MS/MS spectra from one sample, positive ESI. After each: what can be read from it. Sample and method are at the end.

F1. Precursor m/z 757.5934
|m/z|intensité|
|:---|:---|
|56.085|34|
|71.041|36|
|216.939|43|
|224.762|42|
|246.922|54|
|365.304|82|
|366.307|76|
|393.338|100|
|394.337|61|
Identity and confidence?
Ion formula probably C43H83NO7P+. The selected precursor is its M+1 isotope peak.

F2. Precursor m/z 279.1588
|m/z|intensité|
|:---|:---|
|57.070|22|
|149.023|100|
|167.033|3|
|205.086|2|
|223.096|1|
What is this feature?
[M+H]+ of C16H22O4; a weak lead is Dibutyl phthalate, CCCCOC(=O)c1ccccc1C(=O)OCCCC or something close to it. Likely class: Benzene and substituted derivatives. Estimated probability 0.52.
Assigned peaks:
  m/z 57.070 C4H9+
  m/z 149.023 C8H5O3+ (loss of C8H18O)
Chance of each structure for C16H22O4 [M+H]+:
  Dibutyl phthalate, CCCCOC(=O)c1ccccc1C(=O)OCCCC, p=52%
  Diisobutyl phthalate, CC(C)COC(=O)c1ccccc1C(=O)OCC(C)C, p=15%
  something else, p=33%

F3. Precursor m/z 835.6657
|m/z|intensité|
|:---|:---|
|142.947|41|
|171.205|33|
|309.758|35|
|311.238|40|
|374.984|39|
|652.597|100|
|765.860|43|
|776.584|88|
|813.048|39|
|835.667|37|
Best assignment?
Probably SM 42:2;O2, C47H93N2O6P, as [M+Na]+.

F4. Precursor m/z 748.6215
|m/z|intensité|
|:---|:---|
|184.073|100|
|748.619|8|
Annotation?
[M+H]+ of PC O-34:0, C42H86NO7P. This scan alone may not settle the call. Estimated probability 0.91.
Assigned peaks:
  m/z 184.073 C5H15NO4P+
  m/z 748.619 precursor

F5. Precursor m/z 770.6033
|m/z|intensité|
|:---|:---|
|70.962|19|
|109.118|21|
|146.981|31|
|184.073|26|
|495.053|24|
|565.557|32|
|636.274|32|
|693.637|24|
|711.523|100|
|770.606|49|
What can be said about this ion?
Ion formula probably C42H86NNaO7P+. Another ion of the same compound would help confirm this.

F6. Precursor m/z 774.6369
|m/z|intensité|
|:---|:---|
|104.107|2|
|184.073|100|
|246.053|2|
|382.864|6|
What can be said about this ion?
Probably PC O-36:1, C44H88NO7P, as [M+H]+. Estimated probability 0.73.
Assigned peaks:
  m/z 184.073 C5H15NO4P+

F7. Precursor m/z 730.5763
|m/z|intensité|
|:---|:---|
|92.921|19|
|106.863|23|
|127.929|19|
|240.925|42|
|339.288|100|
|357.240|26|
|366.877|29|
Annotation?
Ion formula probably C41H81NO7P+. Some main peaks are unassigned, so the spectrum may be mixed.

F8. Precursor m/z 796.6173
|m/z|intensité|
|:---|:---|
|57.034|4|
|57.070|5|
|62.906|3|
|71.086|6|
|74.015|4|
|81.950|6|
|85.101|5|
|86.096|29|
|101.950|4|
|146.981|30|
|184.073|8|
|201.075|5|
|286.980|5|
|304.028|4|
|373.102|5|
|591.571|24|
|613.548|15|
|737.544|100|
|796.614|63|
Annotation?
Ion formula probably C44H88NNaO7P+. Likely class: Glycerophospholipids. Estimated probability 0.76.
Assigned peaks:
  m/z 57.034 C3H5O+
  m/z 57.070 C4H9+
  m/z 71.086 C5H11+
  m/z 85.101 C6H13+
  m/z 86.096 C5H12N+
  m/z 146.981 C2H5NaO4P+
  m/z 737.544 C41H79NaO7P+ (loss of C3H9N)
  m/z 796.614 precursor

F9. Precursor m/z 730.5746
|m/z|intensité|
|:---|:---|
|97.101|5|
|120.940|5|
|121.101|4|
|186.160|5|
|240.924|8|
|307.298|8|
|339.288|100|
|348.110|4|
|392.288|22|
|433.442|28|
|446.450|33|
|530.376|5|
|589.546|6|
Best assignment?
Composition C41H81NO7P+; not identified further. Likely class: Glycerophospholipids. This scan alone may not settle the call. Estimated probability 0.97.
Assigned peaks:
  m/z 97.101 C7H13+
  m/z 121.101 C9H13+
  m/z 307.298 C21H39O+
  m/z 339.288 C21H39O3+

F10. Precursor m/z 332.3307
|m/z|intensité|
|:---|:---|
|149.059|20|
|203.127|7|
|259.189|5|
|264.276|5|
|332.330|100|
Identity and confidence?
Ion formula probably C23H42N+.

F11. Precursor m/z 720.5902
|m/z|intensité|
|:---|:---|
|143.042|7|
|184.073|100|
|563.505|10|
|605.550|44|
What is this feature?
Likely formula C40H82NO7P ([M+H]+, ion C40H83NO7P+). Likely class: Glycerophospholipids. Estimated probability 0.88.
Assigned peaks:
  m/z 184.073 C5H15NO4P+
  m/z 605.550 C39H73O4+ (loss of CH10NO3P)

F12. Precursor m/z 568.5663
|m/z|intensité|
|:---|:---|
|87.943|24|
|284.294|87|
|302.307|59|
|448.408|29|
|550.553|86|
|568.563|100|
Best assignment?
Likely formula C36H73NO3 ([M+H]+, ion C36H74NO3+). Likely class: Sphingolipids. Estimated probability 0.84.
Assigned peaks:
  m/z 284.294 C18H38NO+
  m/z 550.553 C36H72NO2+ (loss of H2O)
  m/z 568.563 precursor

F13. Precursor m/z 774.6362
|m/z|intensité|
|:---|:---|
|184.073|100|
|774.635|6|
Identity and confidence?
[M+H]+ of PC O-36:1, C44H88NO7P. This scan alone may not settle the call. Estimated probability 0.92.
Assigned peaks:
  m/z 184.073 C5H15NO4P+
  m/z 774.635 precursor

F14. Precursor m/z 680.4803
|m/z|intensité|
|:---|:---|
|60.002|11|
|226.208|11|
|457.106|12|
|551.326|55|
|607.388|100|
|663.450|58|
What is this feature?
[M+NH4]+ of C42H63O4P; best candidate, uncertain: Tris(2,4-di-tert-butylphenyl)phosphate, CC(C)(C)c1ccc(OP(=O)(Oc2ccc(C(C)(C)C)cc2C(C)(C)C)Oc2ccc(C(C)(C)C)cc2C(C)(C)C)c(C(C)(C)C)c1. Likely class: Organic phosphoric acids and derivatives. Estimated probability 0.70.
Assigned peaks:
  m/z 551.326 C34H48O4P+ (loss of C8H19N)
  m/z 607.388 C38H56O4P+ (loss of C4H11N)
  m/z 663.450 C42H64O4P+ (loss of NH3)
Chance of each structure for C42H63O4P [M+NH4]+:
  Tris(2,4-di-tert-butylphenyl)phosphate, CC(C)(C)c1ccc(OP(=O)(Oc2ccc(C(C)(C)C)cc2C(C)(C)C)Oc2ccc(C(C)(C)C)cc2C(C)(C)C)c(C(C)(C)C)c1, p=70%
  tris(3,5-ditert-butylphenyl) phosphate, CC(C)(C)c1cc(OP(=O)(Oc2cc(C(C)(C)C)cc(C(C)(C)C)c2)Oc2cc(C(C)(C)C)cc(C(C)(C)C)c2)cc(C(C)(C)C)c1, p=4%
  something else, p=26%

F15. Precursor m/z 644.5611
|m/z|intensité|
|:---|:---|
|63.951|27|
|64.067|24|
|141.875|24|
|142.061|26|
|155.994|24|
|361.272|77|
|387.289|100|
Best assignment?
Likely formula C41H70O4 ([M+NH4]+, ion C41H74NO4+). Estimated probability 0.73.
Assigned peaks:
  m/z 361.272 C23H37O3+
  m/z 387.289 C25H39O3+
Chance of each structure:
  CC(C)CCCC(C)C1CCC2C3CC=C4CC(OC(=O)CCCCCCCCCCCCC(=O)O)CCC4(C)C3CCC12C as [M+NH4]+, p=11%
  CCCCCC=CCC=CCCCCCCCC(=O)OCC(CN(C)C)OC(=O)CCCCCCCC=CCC=CCCCCC as [M+H]+, p=3%
  something else, p=86%

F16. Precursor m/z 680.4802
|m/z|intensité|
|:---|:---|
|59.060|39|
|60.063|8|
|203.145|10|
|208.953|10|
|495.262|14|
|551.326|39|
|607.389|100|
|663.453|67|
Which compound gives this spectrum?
[M+NH4]+ of C42H63O4P; best candidate, uncertain: Tris(2,4-di-tert-butylphenyl)phosphate, CC(C)(C)c1ccc(OP(=O)(Oc2ccc(C(C)(C)C)cc2C(C)(C)C)Oc2ccc(C(C)(C)C)cc2C(C)(C)C)c(C(C)(C)C)c1. Likely class: Organic phosphoric acids and derivatives. Estimated probability 0.70.
Assigned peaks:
  m/z 495.262 C30H40O4P+ (loss of C12H27N)
  m/z 551.326 C34H48O4P+ (loss of C8H19N)
  m/z 607.389 C38H56O4P+ (loss of C4H11N)
  m/z 663.453 C42H64O4P+ (loss of NH3)
Chance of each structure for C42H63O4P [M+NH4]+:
  Tris(2,4-di-tert-butylphenyl)phosphate, CC(C)(C)c1ccc(OP(=O)(Oc2ccc(C(C)(C)C)cc2C(C)(C)C)Oc2ccc(C(C)(C)C)cc2C(C)(C)C)c(C(C)(C)C)c1, p=70%
  tris(3,5-ditert-butylphenyl) phosphate, CC(C)(C)c1cc(OP(=O)(Oc2cc(C(C)(C)C)cc(C(C)(C)C)c2)Oc2cc(C(C)(C)C)cc(C(C)(C)C)c2)cc(C(C)(C)C)c1, p=4%
  something else, p=26%

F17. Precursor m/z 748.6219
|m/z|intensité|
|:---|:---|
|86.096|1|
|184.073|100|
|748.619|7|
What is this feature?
Probably PC O-34:0, C42H86NO7P, as [M+H]+. Estimated probability 0.84.
Assigned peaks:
  m/z 184.073 C5H15NO4P+
  m/z 748.619 precursor

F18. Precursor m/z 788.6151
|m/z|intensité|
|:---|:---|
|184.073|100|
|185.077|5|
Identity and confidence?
Probably PC 36:1, C44H86NO8P, as [M+H]+. Estimated probability 0.85.
Assigned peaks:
  m/z 184.073 C5H15NO4P+

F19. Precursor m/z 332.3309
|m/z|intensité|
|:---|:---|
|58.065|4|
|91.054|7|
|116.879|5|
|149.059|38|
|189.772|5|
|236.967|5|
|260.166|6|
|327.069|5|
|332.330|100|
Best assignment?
No confident match or formula.

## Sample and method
Organism: Homo sapiens
Mass spectrometer: Thermo Q Exactive Orbitrap
Extract: butanol-methanol 1:1
Material: prostate cancer cells
Genotype: THEM6 overexpression
Strain: CWR22res
This injection: chromatography: Reversed phase; Acquity CSH C18 (100 x 2.1mm, 1.7um); condition: CWR22res_T6_OE
Title: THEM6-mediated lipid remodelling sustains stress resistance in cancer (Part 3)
